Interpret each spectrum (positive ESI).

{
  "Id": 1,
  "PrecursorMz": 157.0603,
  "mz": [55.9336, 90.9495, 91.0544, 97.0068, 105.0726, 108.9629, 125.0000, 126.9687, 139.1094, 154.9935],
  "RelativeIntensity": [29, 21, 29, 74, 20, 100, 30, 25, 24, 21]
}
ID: Fragments with one fitting formula: 91.0544 C7H7+. tR 8.3 min.

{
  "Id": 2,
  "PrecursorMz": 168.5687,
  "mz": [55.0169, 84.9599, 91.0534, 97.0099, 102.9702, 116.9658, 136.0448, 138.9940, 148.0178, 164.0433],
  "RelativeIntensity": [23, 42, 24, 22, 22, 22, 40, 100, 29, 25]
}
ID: Not annotated. tR 8.4 min.

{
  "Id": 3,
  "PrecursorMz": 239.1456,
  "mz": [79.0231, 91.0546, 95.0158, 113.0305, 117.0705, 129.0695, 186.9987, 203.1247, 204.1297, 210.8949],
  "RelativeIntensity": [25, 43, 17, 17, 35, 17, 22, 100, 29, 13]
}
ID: Mass differences fit 2 H2O to 203.1247. Fragments with one fitting formula: 117.0705 C9H9+, 91.0546 C7H7+. tR 8.5 min.

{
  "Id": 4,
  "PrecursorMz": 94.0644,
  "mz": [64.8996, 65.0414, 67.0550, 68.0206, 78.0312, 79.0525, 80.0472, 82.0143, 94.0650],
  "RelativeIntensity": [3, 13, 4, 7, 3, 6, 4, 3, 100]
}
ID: Ion formula C6H8N+; adduct and structure open. A better scan would help confirm this. tR 8.5 min.

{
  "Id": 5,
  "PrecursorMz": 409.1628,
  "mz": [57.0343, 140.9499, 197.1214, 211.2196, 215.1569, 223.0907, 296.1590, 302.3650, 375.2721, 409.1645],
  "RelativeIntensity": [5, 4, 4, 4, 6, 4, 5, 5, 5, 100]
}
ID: Ion formula probably C22H26NaO6+. A better scan would help confirm this. tR 8.7 min.

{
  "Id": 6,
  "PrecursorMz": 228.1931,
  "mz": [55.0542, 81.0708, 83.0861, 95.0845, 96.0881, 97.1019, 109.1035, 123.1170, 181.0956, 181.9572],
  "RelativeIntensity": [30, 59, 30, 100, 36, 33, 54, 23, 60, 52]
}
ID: Not annotated. tR 8.7 min.

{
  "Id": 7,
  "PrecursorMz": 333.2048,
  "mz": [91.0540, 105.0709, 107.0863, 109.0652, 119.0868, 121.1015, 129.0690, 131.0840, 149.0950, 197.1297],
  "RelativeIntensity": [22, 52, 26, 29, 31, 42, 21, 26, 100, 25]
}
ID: Ion formula C20H29O4+; adduct and structure open. A better scan would help confirm this. tR 8.8 min.

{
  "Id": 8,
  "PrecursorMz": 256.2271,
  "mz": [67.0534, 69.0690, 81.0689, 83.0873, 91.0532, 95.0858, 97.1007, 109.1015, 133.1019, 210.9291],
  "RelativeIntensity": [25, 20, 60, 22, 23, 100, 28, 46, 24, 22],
  "label": ["C5H7+", "C5H9+", "C6H9+", "", "C7H7+", "C7H11+", "C7H13+", "C8H13+", "C10H13+", ""]
}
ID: Ion formula probably C15H30NO2+. tR 8.9 min.

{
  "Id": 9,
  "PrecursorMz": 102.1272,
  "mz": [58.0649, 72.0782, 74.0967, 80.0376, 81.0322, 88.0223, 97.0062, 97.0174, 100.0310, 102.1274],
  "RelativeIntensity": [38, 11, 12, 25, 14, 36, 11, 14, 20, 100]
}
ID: Likely formula C6H15N ([M+H]+, ion C6H16N+). tR 9.0 min.

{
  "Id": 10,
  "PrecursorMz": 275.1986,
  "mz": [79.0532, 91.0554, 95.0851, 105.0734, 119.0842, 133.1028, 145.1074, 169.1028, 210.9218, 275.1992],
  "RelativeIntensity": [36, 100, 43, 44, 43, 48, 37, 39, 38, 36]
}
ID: Ion formula C18H27O2+; adduct and structure open. A better scan would help confirm this. Some main peaks are unassigned, so the spectrum may be mixed. tR 9.0 min.

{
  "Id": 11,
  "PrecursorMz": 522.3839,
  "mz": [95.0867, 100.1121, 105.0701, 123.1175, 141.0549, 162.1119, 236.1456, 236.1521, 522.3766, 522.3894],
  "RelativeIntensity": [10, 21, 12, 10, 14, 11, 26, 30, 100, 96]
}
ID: Fragments with one fitting formula: 141.0549 C7H9O3+, 123.1175 C9H15+, 105.0701 C8H9+, 100.1121 C6H14N+. tR 9.1 min.

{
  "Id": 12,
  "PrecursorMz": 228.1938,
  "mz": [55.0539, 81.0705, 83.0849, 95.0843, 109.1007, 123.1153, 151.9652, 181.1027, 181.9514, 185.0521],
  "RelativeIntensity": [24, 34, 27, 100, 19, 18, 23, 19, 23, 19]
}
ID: Ion formula probably C13H26NO2+. A better scan would help confirm this. Some main peaks are unassigned, so the spectrum may be mixed. tR 9.1 min.

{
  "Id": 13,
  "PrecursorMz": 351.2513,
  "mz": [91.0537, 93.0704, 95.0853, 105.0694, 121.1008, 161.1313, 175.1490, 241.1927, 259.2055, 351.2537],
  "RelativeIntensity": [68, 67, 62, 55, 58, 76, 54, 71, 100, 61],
  "label": ["C7H7+", "C7H9+", "C7H11+", "C8H9+", "C9H13+", "", "C13H19+", "", "C18H27O+ (C3H8O3 lost)", "precursor"]
}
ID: Tentatively the lipid MG 18:4 (C21H34O4, [M+H]+). tR 9.1 min.

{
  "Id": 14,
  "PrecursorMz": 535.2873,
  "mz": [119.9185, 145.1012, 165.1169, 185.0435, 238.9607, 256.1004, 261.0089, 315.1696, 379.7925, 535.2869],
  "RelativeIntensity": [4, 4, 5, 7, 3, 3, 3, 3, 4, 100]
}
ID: Ion formula probably C27H44NaO9+. tR 9.2 min.

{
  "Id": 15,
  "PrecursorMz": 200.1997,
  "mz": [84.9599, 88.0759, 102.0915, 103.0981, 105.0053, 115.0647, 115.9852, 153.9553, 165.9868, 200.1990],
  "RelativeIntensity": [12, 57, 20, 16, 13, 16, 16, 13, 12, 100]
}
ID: Fragments with one fitting formula: 102.0915 C5H12NO+, 88.0759 C4H10NO+. tR 9.3 min.

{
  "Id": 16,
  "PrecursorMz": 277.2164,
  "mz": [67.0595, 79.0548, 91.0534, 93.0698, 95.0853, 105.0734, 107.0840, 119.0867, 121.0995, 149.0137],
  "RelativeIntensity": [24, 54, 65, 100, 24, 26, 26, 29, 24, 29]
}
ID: Ion formula C18H29O2+; adduct and structure open. Some main peaks are unassigned, so the spectrum may be mixed. tR 9.3 min.

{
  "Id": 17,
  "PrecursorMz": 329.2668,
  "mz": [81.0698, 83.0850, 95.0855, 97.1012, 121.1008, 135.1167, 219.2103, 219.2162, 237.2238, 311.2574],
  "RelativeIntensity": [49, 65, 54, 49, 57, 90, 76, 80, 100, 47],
  "label": ["C6H9+", "C6H11+", "C7H11+", "C7H13+", "C9H13+", "C10H15+", "C16H27+", "", "", "C19H35O3+ (H2O lost)"]
}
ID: Ion formula C19H37O4+; adduct and structure open. Class: Glycerolipids. tR 9.4 min.

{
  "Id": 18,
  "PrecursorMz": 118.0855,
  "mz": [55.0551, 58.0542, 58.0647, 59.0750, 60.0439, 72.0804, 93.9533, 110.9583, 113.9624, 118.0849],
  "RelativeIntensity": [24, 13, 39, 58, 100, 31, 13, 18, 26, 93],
  "label": ["C4H7+ (CH5NO2 lost)", "", "C3H8N+ (C2H4O2 lost)", "", "C2H6NO+ (C3H6O lost)", "C4H10N+ (CH2O2 lost)", "", "", "", "precursor"]
}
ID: Ion formula probably C5H12NO2+. tR 9.6 min.

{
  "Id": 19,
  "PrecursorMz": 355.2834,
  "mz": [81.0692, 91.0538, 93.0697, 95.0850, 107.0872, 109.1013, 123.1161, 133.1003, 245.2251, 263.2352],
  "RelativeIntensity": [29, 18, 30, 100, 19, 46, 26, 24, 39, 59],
  "label": ["C6H9+", "C7H7+", "C7H9+", "C7H11+", "", "C8H13+", "C9H15+", "C10H13+", "C18H29+", ""]
}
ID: Likely formula C21H38O4 ([M+H]+, ion C21H39O4+). tR 9.6 min.

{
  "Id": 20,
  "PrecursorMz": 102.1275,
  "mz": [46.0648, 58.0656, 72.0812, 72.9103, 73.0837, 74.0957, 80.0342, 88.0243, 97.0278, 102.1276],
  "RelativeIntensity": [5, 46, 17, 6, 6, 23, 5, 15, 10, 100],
  "label": ["C2H8N+ (C4H8 lost)", "C3H8N+ (C3H8 lost)", "C4H10N+ (C2H6 lost)", "", "", "C4H12N+ (C2H4 lost)", "", "", "", "precursor"]
}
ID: Tentatively Triethylamine, CCN(CC)CC (C6H15N, [M+H]+). Class: Organonitrogen compounds. tR 9.6 min.
Possible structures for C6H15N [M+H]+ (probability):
Triethylamine, CCN(CC)CC (62%)
other (38%)

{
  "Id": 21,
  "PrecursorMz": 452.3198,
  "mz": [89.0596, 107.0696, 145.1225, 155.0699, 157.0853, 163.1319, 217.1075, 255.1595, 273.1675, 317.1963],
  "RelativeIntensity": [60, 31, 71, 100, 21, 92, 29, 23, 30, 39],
  "label": ["C4H9O2+", "C4H11O3+", "C8H17O2+", "C8H11O3+", "C8H13O3+", "C8H19O3+", "C10H17O5+", "", "", ""]
}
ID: Tentatively Bis[2-(2-butoxyethoxy)ethyl] hexandioate, CCCCOCCOCCOC(=O)CCCCC(=O)OCCOCCOCCCC (C22H42O8, [M+NH4]+). tR 9.7 min.
Possible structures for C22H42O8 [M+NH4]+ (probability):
Bis[2-(2-butoxyethoxy)ethyl] hexandioate, CCCCOCCOCCOC(=O)CCCCC(=O)OCCOCCOCCCC (56%)
bis[2-(2-butoxyethoxy)ethyl] 2-propylpropanedioate, CCCCOCCOCCOC(=O)C(CCC)C(=O)OCCOCCOCCCC (3%)
other (41%)

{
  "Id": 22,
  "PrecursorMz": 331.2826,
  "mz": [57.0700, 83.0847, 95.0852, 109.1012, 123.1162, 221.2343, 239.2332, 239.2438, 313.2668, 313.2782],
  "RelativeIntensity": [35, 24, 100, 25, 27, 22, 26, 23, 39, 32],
  "label": ["C4H9+", "C6H11+", "C7H11+", "C8H13+", "C9H15+", "", "", "", "", ""]
}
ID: Tentatively the lipid MG 16:0 (C19H38O4, [M+H]+). tR 9.7 min.

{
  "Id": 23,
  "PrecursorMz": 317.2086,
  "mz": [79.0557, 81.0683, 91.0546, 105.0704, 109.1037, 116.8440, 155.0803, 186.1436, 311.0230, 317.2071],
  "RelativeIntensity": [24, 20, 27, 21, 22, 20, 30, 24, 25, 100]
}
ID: Ion formula probably C18H30NaO3+. tR 9.8 min.

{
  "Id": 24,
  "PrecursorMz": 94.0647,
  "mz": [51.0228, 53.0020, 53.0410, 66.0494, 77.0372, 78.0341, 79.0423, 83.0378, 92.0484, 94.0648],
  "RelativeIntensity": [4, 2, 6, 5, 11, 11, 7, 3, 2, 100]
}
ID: Ion formula C6H8N+; adduct and structure open. tR 9.8 min.

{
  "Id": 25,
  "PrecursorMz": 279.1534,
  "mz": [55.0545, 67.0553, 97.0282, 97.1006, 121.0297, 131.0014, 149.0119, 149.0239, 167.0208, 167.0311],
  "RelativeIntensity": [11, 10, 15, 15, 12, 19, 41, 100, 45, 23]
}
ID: Fragments with one fitting formula: 97.1006 C7H13+, 55.0545 C4H7+. tR 9.9 min.

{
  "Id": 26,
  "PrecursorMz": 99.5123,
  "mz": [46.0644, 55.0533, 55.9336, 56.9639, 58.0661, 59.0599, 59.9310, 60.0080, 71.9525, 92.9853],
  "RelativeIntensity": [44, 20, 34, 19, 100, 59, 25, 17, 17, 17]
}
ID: Not annotated. tR 10.0 min.

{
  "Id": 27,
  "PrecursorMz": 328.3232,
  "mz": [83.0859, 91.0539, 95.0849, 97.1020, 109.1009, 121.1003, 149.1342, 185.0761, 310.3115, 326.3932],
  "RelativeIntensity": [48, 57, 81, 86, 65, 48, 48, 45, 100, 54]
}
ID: Fragments with one fitting formula: 121.1003 C9H13+, 109.1009 C8H13+, 97.1020 C7H13+, 95.0849 C7H11+, 91.0539 C7H7+, 83.0859 C6H11+. tR 10.0 min.

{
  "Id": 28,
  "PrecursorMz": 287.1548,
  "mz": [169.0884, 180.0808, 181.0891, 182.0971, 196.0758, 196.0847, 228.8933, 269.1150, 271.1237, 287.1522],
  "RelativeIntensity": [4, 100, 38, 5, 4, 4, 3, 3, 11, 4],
  "label": ["", "C13H10N+", "C13H11N+•", "C13H12N+", "", "", "", "", "C19H15N2+ (CH4 lost)", "precursor"]
}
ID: Ion formula probably C20H19N2+. tR 10.1 min.

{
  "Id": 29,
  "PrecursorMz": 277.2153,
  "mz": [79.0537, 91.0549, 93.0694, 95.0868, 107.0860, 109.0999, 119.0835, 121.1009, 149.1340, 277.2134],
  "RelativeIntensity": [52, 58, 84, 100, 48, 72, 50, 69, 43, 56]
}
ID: Fragments with one fitting formula: 121.1009 C9H13+, 107.0860 C8H11+, 93.0694 C7H9+, 91.0549 C7H7+, 79.0537 C6H7+. tR 10.2 min.

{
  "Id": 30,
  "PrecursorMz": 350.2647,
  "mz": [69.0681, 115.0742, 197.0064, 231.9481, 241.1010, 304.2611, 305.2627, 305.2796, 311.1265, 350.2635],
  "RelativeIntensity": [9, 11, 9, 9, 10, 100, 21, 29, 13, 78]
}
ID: Mass differences fit CH2O2 to 304.2611. tR 10.2 min.

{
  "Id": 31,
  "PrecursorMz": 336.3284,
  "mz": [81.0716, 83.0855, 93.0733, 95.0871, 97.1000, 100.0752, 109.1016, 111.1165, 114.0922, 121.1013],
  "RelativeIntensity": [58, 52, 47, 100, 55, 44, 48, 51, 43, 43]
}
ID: Fragments with one fitting formula: 121.1013 C9H13+, 114.0922 C6H12NO+, 111.1165 C8H15+, 109.1016 C8H13+, 83.0855 C6H11+. tR 10.2 min.

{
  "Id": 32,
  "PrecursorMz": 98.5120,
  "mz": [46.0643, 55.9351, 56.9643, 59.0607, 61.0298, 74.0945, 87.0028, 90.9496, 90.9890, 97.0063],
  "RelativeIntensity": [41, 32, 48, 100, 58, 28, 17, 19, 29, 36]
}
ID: Not annotated. tR 10.3 min.

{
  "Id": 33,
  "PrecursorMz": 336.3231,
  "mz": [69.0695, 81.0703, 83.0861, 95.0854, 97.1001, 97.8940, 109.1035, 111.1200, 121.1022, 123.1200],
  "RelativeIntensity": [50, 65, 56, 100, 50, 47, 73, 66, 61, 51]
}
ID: Fragments with one fitting formula: 95.0854 C7H11+, 83.0861 C6H11+, 81.0703 C6H9+, 69.0695 C5H9+. tR 10.3 min.

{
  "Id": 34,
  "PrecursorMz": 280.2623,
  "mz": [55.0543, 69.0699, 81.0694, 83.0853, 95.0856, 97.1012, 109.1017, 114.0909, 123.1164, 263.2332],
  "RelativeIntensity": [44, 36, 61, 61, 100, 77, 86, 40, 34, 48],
  "label": ["C4H7+", "C5H9+", "C6H9+", "C6H11+", "C7H11+", "C7H13+", "C8H13+", "C6H12NO+", "C9H15+", ""]
}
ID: Tentatively the lipid FA 18:2 amide (C18H33NO, [M+H]+). tR 10.3 min.

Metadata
Organism or sample type: Dictyotales
Acquired on: UHPLC-ESI-MS qTof
Preparation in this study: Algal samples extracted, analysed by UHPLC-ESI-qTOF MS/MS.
Study: Dictyotales metabolomes and phylogeny project
Repository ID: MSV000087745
